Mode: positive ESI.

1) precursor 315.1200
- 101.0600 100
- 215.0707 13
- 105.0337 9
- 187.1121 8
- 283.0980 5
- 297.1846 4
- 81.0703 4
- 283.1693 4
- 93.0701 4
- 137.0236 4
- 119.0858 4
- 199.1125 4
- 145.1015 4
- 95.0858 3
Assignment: By mass alone: 101.0600 C5H9O2+. Ranked ion formulas (unconfirmed): C14H23N2O2S2+ (score 0.09, explains 69%). Retention 611 s.

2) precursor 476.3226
- 221.1541 100 [C14H21O2+]
- 193.1590 34 [C13H21O+]
- 143.1069 27 [C8H15O2+]
- 253.1801 27 [C15H25O3+]
- 239.1644 19 [C14H23O3+]
- 83.0858 17 [C6H11+]
- 111.0806 17 [C7H11O+]
- 233.1176 14 [C14H17O3+]
- 177.1276 8 [C12H17O+]
- 81.0701 8 [C6H9+]
- 265.1436 8
- 95.0857 8 [C7H11+]
- 271.1911 7 [C15H27O4+]
- 123.0806 7 [C8H11O+]
Assignment: Ion C24H46NO8+, likely [M+NH4]+ of C24H42O8; structure open. Retention 617 s.

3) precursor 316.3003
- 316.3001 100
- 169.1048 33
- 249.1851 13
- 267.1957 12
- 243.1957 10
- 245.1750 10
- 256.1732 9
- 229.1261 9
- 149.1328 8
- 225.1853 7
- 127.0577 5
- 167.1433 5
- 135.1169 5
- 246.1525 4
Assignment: By mass alone: 149.1328 C11H17+, 135.1169 C10H15+. Retention 617 s.

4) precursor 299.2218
- 111.0443 100 [C6H7O2+]
- 299.2222 80 [precursor]
- 129.0549 67 [C6H9O3+]
- 101.0599 56 [C5H9O2+]
- 189.1642 52 [C14H21+]
- 95.0857 48 [C7H11+]
- 109.1014 48 [C8H13+]
- 81.0702 43 [C6H9+]
- 133.1014 37 [C10H13+]
- 119.0858 34 [C9H11+]
- 145.1015 30 [C11H13+]
- 121.1014 29 [C9H13+]
- 105.0701 27 [C8H9+]
- 147.0653 26 [C6H11O4+]
Assignment: Ion C17H31O4+, likely [M+H]+ of C17H30O4; structure open. Class: Fatty Acyls. Retention 618 s.

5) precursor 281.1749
- 249.1489 100 [C15H21O3+]
- 249.1761 94
- 165.0913 90 [C10H13O2+]
- 193.0863 80 [C11H13O3+]
- 281.1743 34 [precursor]
- 225.1117 27 [C12H17O4+]
- 221.1542 24 [C14H21O2+]
- 203.1705 20
- 217.1228 17 [C14H17O2+]
- 189.1278 13 [C13H17O+]
- 145.1015 13 [C11H13+]
- 75.0444 12 [C3H7O2+]
- 146.1048 12
- 159.1172 11 [C12H15+]
Assignment: Ion C16H25O4+, likely [M+H]+ of C16H24O4; structure open. Retention 619 s.

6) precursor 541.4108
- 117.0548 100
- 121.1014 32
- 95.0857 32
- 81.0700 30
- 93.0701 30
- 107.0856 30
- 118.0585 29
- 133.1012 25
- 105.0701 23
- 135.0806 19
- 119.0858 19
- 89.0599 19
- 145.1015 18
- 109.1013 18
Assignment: Ranked ion formulas (unconfirmed): C31H57O7+ (score 0.79, explains 90%). Top candidate: [M+H]+ of C31H56O7. Assuming C31H57O7+: peaks explained: 145.1015 C11H13+, 135.0806 C9H11O+, 133.1012 C10H13+, 121.1014 C9H13+, 119.0858 C9H11+, 117.0548 C5H9O3+, 109.1013 C8H13+, 107.0856 C8H11+, 105.0701 C8H9+, 95.0857 C7H11+, 93.0701 C7H9+, 81.0700 C6H9+. Retention 620 s.

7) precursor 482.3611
- 104.1071 100 [C5H14NO+]
- 482.3608 17 [precursor]
- 184.0735 16 [C5H15NO4P+]
- 86.0966 11 [C5H12N+]
- 125.0000 6 [C2H6O4P+]
Assignment: Probably LPC O-16:0, C24H52NO6P, as [M+H]+. Retention 621 s.

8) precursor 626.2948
- 201.1124 100 [C10H17O4+]
- 263.1048 96 [C12H20ClO4+]
- 111.0443 54 [C6H7O2+]
- 129.0548 29 [C6H9O3+]
- 387.2025 25 [C19H31O8+]
- 449.1943 19 [C21H34ClO8+]
- 248.0226 17
- 169.0863 11 [C9H13O3+]
- 143.0705 10 [C7H11O3+]
- 101.0599 9 [C5H9O2+]
- 115.0756 8 [C6H11O2+]
- 83.0494 7 [C5H7O+]
- 227.1277 7 [C12H19O4+]
- 220.0280 7
Assignment: Ion formula probably C28H49ClNO12+. Retention 621 s.

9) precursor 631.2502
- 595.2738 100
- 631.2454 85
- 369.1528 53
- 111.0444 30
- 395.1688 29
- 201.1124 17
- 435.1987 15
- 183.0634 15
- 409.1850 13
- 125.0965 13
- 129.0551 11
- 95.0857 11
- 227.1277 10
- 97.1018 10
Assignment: Losses from the precursor: HCl to 595.2738. By mass alone: 129.0551 C6H9O3+, 125.0965 C8H13O+, 111.0444 C6H7O2+, 97.1018 C7H13+, 95.0857 C7H11+. Retention 622 s.

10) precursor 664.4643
- 328.2994 100 [C23H38N+]
- 89.0600 87 [C4H9O2+]
- 133.0863 47 [C6H13O3+]
- 133.1012 24 [C10H13+]
- 277.2158 22 [C18H29O2+]
- 87.0441 22 [C4H7O2+]
- 95.0857 21 [C7H11+]
- 93.0700 19 [C7H9+]
- 135.0808 19 [C9H11O+]
- 119.0858 18 [C9H11+]
- 318.2065 18 [C19H28NO3+]
- 81.0702 18 [C6H9+]
- 165.0916 17 [C10H13O2+]
- 91.0544 16 [C7H7+]
Assignment: Composition C34H66NO11+; not identified further. This scan alone may not settle the call. Retention 622 s.

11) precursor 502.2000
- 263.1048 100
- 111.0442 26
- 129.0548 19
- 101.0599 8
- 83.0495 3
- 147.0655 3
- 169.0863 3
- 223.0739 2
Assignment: By mass alone: 129.0548 C6H9O3+, 111.0442 C6H7O2+, 101.0599 C5H9O2+. Ranked ion formulas (unconfirmed): C26H33NO7P+ (score 0.50, explains 100%). Retention 622 s.

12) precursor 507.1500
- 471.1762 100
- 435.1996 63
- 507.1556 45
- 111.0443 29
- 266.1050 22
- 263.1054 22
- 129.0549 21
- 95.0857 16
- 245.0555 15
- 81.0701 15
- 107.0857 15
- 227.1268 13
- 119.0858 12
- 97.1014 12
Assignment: By mass alone: 129.0549 C6H9O3+, 119.0858 C9H11+, 111.0443 C6H7O2+, 107.0857 C8H11+, 97.1014 C7H13+, 95.0857 C7H11+, 81.0701 C6H9+. Retention 623 s.

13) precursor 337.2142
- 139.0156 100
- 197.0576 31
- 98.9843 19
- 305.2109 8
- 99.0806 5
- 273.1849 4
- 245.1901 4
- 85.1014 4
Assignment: Ranked ion formulas (unconfirmed): C16H34O5P+ (score 0.28, explains 82%). Retention 624 s.

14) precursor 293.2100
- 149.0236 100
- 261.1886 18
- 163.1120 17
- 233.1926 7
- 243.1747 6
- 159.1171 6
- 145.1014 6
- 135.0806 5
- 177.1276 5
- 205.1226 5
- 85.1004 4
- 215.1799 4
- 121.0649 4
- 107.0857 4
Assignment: Composition C18H29O3+; not identified further. Retention 624 s.

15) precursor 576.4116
- 221.1542 100 [C14H21O2+]
- 480.9602 53
- 89.0600 36 [C4H9O2+]
- 193.1588 32 [C13H21O+]
- 512.9864 25
- 253.1804 23 [C15H25O3+]
- 95.0857 18 [C7H11+]
- 239.1640 16 [C14H23O3+]
- 81.0702 15 [C6H9+]
- 133.1014 15 [C10H13+]
- 527.0034 15
- 133.0862 13 [C6H13O3+]
- 119.0858 12 [C9H11+]
- 135.0807 12 [C9H11O+]
Assignment: [M+NH4]+ of C30H54O9; a weak lead is CCCCCCCCc1ccc(OCCOCCOCCOCCOCCOCCOCCOCCO)cc1 or something close to it. This scan alone may not settle the call. Retention 624 s.
Candidates for C30H54O9 [M+NH4]+, with the chance of each: 0.09 CCCCCCCCc1ccc(OCCOCCOCCOCCOCCOCCOCCOCCO)cc1 | 0.08 Anapoe-X-114, CC(C)(C)CC(C)(C)c1ccc(OCCOCCOCCOCCOCCOCCOCCOCCO)cc1 | 0.83 not listed

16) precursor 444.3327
- 315.1805 100 [C16H27O6+ (piece *c1ccc(OCCOCCOCCOCCOCCO)cc1)]
- 89.0599 64
- 121.0649 64 [C8H9O+]
- 133.0861 51
- 165.0913 46 [C10H13O2+]
- 427.3061 25 [C24H43O6+]
- 209.1175 19 [C12H17O3+]
- 277.2162 19
- 233.1903 16 [C16H25O+ (piece *CCOc1ccc(C(C)(C)CC(C)(C)C)cc1)]
- 147.0806 10 [C10H11O+]
- 177.1127 9
- 93.0700 7 [C7H9+]
- 227.1281 5 [C12H19O4+]
- 271.1537 4
Assignment: [M+NH4]+ of C24H42O6, probably CC(C)(C)CC(C)(C)c1ccc(OCCOCCOCCOCCOCCO)cc1. Class: Benzene and substituted derivatives. Retention 625 s.
Candidates for C24H42O6 [M+NH4]+, with the chance of each: 0.77 CC(C)(C)CC(C)(C)c1ccc(OCCOCCOCCOCCOCCO)cc1 | 0.23 not listed

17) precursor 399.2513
- 199.0735 100 [C11H12NaO2+]
- 367.1105 55
- 399.2552 51 [precursor]
- 101.0964 39 [C6H13O+]
- 83.0859 37 [C6H11+]
- 299.1628 35 [C17H24NaO3+]
- 95.0858 33 [C7H11+]
- 93.0701 33 [C7H9+]
- 121.1016 31 [C9H13+]
- 81.0702 31 [C6H9+]
- 163.0759 29 [C10H11O2+]
- 133.1014 26 [C10H13+]
- 107.0858 26 [C8H11+]
- 277.2162 24 [C18H29O2+]
Assignment: Ion formula probably C23H36NaO4+. Retention 627 s.

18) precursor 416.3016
- 177.1279 100 [C12H17O+]
- 335.2225 89 [C20H31O4+]
- 367.2494 48 [C21H35O5+]
- 127.0757 48 [C7H11O2+]
- 100.1123 35 [C6H14N+]
- 135.0808 33 [C9H11O+]
- 99.0807 29 [C6H11O+]
- 139.1121 26 [C9H15O+]
- 130.0502 26 [C5H8NO3+]
- 217.1435 25 [C11H21O4+]
- 95.0858 25 [C7H11+]
- 121.1015 24 [C9H13+]
- 81.0702 23 [C6H9+]
- 349.2392 21 [C21H33O4+]
Assignment: Ion formula probably C22H42NO6+. Retention 631 s.

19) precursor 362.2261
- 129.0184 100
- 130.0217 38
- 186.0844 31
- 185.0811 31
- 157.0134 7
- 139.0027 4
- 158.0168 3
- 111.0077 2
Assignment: [M+H]+ of C18H32O7; best candidate, uncertain: Tributyl citrate, CCCCOC(=O)CC(O)(CC(=O)OCCCC)C(=O)OCCCC. What was isolated is the M+1 isotope of that ion. Retention 632 s.

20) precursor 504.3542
- 295.2271 100 [C18H31O3+]
- 277.2166 55 [C18H29O2+]
- 221.1544 34 [C14H21O2+]
- 309.2427 31 [C19H33O3+]
- 107.0858 21 [C8H11+]
- 249.1854 18 [C16H25O2+]
- 95.0857 18 [C7H11+]
- 233.1178 17 [C14H17O3+]
- 139.1119 16 [C9H15O+]
- 81.0702 16 [C6H9+]
- 99.0807 16 [C6H11O+]
- 265.1438 16 [C15H21O4+]
- 281.2118 15 [C17H29O3+]
- 121.1014 15 [C9H13+]
Assignment: Ion C26H50NO8+, likely [M+NH4]+ of C26H46O8; structure open. Retention 633 s.

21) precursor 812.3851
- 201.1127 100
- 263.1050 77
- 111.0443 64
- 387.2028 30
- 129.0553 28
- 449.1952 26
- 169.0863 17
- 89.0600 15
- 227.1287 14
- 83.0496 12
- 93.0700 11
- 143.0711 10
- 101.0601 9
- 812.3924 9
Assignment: By mass alone: 143.0711 C7H11O3+, 129.0553 C6H9O3+, 111.0443 C6H7O2+, 101.0601 C5H9O2+, 93.0700 C7H9+, 89.0600 C4H9O2+, 83.0496 C5H7O+. Retention 633 s.

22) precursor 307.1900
- 149.0238 100 [C8H5O3+]
- 275.2010 32
- 275.1650 23 [C17H23O3+]
- 247.2062 23
- 179.1434 16 [C12H19O+]
- 219.1386 13 [C14H19O2+]
- 233.1542 11 [C15H21O2+]
- 149.0965 10 [C10H13O+]
- 173.1330 8 [C13H17+]
- 81.0702 8 [C6H9+]
- 201.1279 8 [C14H17O+]
- 229.1956 7 [C17H25+]
- 159.1174 6 [C12H15+]
- 107.0858 6 [C8H11+]
Assignment: Ion formula probably C18H27O4+. Class: Benzene and substituted derivatives. Retention 634 s.

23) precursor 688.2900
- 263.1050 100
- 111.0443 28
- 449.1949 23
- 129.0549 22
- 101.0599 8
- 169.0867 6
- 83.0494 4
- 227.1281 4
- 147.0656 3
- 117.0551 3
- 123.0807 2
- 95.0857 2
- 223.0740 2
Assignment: By mass alone: 169.0867 C9H13O3+, 129.0549 C6H9O3+, 111.0443 C6H7O2+, 101.0599 C5H9O2+. Retention 635 s.

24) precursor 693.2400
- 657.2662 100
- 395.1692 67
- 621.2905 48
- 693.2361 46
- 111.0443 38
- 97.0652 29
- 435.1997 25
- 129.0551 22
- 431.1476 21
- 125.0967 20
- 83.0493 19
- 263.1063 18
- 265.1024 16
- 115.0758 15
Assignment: By mass alone: 129.0551 C6H9O3+, 125.0967 C8H13O+, 115.0758 C6H11O2+, 111.0443 C6H7O2+, 97.0652 C6H9O+, 83.0493 C5H7O+. Retention 635 s.

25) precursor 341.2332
- 118.0865 100
- 277.1805 89 [C17H25O3+]
- 137.0600 84 [C8H9O2+]
- 281.1902 77
- 133.1015 76 [C10H13+]
- 81.0703 73 [C6H9+]
- 197.1330 73
- 105.0702 63 [C8H9+]
- 95.0858 62 [C7H11+]
- 121.1014 60 [C9H13+]
- 157.1015 57 [C12H13+]
- 107.0859 57 [C8H11+]
- 93.0702 56 [C7H9+]
- 143.0859 55 [C11H11+]
Assignment: Ion C19H33O5+, likely [M+H]+ of C19H32O5; structure open. This scan alone may not settle the call. Retention 635 s.

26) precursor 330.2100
- 169.1050 100 [C10H17S+]
- 270.1891 53 [C15H28NOS+]
- 298.1882 27
- 299.2221 16
- 102.0917 16 [C5H12NO+]
- 229.1264 15 [C12H21O2S+]
- 215.1105 12 [C11H19O2S+]
- 263.2013 12 [C17H27O2+]
- 127.0579 12 [C7H11S+]
- 95.0858 10 [C7H11+]
- 135.1171 9 [C10H15+]
- 81.0701 8 [C6H9+]
- 93.0701 8 [C7H9+]
- 107.0857 7 [C8H11+]
Assignment: Ion C17H32NO3S+, likely [M+H]+ of C17H31NO3S; structure open. Retention 637 s.

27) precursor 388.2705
- 107.0858 100 [C8H11+]
- 93.0701 51 [C7H9+]
- 79.0546 51 [C6H7+]
- 137.0965 50 [C9H13O+]
- 81.0702 49 [C6H9+]
- 95.0858 44 [C7H11+]
- 111.0807 37 [C7H11O+]
- 135.0807 35 [C9H11O+]
- 130.0992 32
- 109.1015 30 [C8H13+]
- 171.1021 29 [C9H15O3+]
- 185.1177 27 [C10H17O3+]
- 101.0600 26 [C5H9O2+]
- 87.0443 26 [C4H7O2+]
Assignment: Ion C20H38NO6+, likely [M+NH4]+ of C20H34O6; structure open. Retention 638 s.

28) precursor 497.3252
- 89.0600 100 [C4H9O2+]
- 145.1227 50 [C8H17O2+]
- 99.0443 26 [C5H7O2+]
- 227.1050 24 [C8H20O5P+]
- 181.0266 23 [C5H10O5P+]
- 101.0964 13 [C6H13O+]
- 131.0707 13 [C6H11O3+]
- 325.1416 11 [C13H26O7P+]
- 278.1240 10
- 153.0315 9 [C4H10O4P+]
- 277.1205 9
- 83.0859 9 [C6H11+]
- 143.1071 8 [C8H15O2+]
- 135.0209 7 [C4H8O3P+]
Assignment: Ion formula probably C24H50O8P+. Retention 639 s.

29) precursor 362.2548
- 185.1541 100 [C11H21O2+]
- 313.1802 51
- 129.0186 23 [C5H5O4+]
- 81.0703 23 [C6H9+]
- 95.0857 22 [C7H11+]
- 344.3322 21
- 109.1015 20 [C8H13+]
- 183.1384 20 [C11H19O2+]
- 330.2144 20
- 99.0806 15 [C6H11O+]
- 211.1487 14
- 107.0858 14 [C8H11+]
- 121.1015 13 [C9H13+]
- 285.1835 12
Assignment: Ion C18H36NO6+, likely [M+NH4]+ of C18H32O6; structure open. Retention 639 s.

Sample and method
Source given for the study: environmental samples
Acquired on: Q Exactive
Preparation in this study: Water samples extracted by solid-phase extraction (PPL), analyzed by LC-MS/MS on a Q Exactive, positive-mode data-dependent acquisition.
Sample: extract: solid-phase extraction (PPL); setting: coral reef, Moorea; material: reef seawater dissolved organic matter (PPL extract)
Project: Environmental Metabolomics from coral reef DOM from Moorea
